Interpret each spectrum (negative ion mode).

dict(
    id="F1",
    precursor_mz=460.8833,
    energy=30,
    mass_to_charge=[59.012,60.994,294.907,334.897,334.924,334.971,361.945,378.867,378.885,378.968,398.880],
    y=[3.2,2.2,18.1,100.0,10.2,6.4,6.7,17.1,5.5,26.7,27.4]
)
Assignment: Likely inorganic or metal-containing ion. The spectrum may be mixed. Observed at 6.1 min.

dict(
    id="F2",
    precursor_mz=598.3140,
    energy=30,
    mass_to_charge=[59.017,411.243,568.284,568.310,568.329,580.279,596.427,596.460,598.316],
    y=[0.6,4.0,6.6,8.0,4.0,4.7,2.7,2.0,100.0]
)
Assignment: Tentative formulas, best first: C37H44NO6-, score 0.34. Observed at 6.3 min.

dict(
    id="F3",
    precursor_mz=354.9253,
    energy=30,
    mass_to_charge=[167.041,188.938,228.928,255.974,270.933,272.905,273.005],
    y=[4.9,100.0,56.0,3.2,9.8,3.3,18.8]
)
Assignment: Likely inorganic or metal-containing ion. Observed at 6.1 min.

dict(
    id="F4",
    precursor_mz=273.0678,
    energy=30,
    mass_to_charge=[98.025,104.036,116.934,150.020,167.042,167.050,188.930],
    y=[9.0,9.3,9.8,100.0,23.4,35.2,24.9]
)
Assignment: Tentative formulas, best first: C7H18N2O5PS-, score 0.09. The spectrum may be mixed. Observed at 6.3 min.

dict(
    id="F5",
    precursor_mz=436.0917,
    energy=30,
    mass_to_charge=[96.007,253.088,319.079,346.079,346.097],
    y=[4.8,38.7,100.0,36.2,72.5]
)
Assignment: Not annotated. The spectrum may be mixed. Observed at 6.4 min.

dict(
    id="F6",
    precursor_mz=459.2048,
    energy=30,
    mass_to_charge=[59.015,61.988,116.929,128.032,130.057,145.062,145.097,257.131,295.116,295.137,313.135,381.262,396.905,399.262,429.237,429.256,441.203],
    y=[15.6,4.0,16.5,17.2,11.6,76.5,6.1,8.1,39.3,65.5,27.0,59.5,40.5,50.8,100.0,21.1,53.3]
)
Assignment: By mass alone: 145.097 C6H13N2O2-, 59.015 C2H3O2-. Observed at 6.6 min.

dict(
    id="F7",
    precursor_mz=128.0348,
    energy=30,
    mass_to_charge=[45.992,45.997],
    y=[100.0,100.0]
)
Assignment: Ion formula C5H6NO3-; adduct and structure open. A better scan would help confirm this. Observed at 6.1 min.

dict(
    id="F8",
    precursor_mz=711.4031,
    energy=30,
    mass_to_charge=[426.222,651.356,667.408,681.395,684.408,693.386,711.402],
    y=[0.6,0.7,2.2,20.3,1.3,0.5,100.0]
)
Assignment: Tentative formulas, best first: C43H59N4OS2-, score 0.11. Mass differences fit CH2O to 681.395. Observed at 6.5 min.

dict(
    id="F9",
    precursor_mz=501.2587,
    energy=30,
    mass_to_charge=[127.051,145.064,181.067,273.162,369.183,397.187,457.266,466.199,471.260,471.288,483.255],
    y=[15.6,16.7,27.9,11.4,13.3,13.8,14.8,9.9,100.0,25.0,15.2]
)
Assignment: Tentative formulas, best first: C27H37N2O7-, score 0.10. The spectrum may be mixed. Observed at 6.3 min.

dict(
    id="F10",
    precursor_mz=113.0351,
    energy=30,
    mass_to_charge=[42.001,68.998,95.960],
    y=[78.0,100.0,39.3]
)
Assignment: Tentative composition C4H5N2O2-. Much of the strong signal is not assigned to this ion. Observed at 6.2 min.

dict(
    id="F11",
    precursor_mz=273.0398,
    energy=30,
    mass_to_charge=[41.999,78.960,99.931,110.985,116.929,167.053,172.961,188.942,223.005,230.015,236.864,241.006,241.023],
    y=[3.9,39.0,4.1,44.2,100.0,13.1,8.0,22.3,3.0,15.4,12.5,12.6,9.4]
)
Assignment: Ion formula C7H14O9P-; adduct and structure open. A better scan would help confirm this. Much of the strong signal is not assigned to this ion. The spectrum may be mixed. Observed at 6.5 min.

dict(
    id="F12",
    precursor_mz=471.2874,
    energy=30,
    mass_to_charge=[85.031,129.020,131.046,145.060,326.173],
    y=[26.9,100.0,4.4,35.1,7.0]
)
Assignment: Tentative formulas, best first: C27H39N2O5-, score 0.11. By mass alone: 145.060 C5H9N2O3-, 85.031 C4H5O2-. The spectrum may be mixed. Observed at 6.3 min.

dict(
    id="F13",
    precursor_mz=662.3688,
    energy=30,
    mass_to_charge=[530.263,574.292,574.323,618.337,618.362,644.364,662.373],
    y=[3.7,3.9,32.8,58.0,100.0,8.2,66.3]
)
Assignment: Tentative formulas, best first: C39H52NO8-, score 0.24. Observed at 6.4 min.

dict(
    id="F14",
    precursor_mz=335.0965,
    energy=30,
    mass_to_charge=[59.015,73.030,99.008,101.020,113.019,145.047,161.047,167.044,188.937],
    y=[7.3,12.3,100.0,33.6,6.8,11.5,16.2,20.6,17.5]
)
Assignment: By mass alone: 73.030 C3H5O2-, 59.015 C2H3O2-. Observed at 6.5 min.

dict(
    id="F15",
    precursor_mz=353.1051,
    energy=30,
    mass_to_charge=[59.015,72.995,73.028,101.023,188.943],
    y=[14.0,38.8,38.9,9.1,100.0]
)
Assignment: By mass alone: 73.028 C3H5O2-, 59.015 C2H3O2-. The spectrum may be mixed. Observed at 6.2 min.

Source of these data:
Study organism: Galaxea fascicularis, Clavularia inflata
Instrument: ABI Sciex 6600 TripleTOF
Study design: Two symbiotic corals, the stony coral Galaxea fascicularis and the soft coral Clavularia inflata, were exposed to acute heat stress (33 °C for 72 h) or kept at 27 °C. Whole holobiont metabolomes were compared to identify lineage-specific thermal responses.
Treatment: control (27 °C)
Material: whole coral holobiont
Time: 72 h
Method: HILIC, negative mode
This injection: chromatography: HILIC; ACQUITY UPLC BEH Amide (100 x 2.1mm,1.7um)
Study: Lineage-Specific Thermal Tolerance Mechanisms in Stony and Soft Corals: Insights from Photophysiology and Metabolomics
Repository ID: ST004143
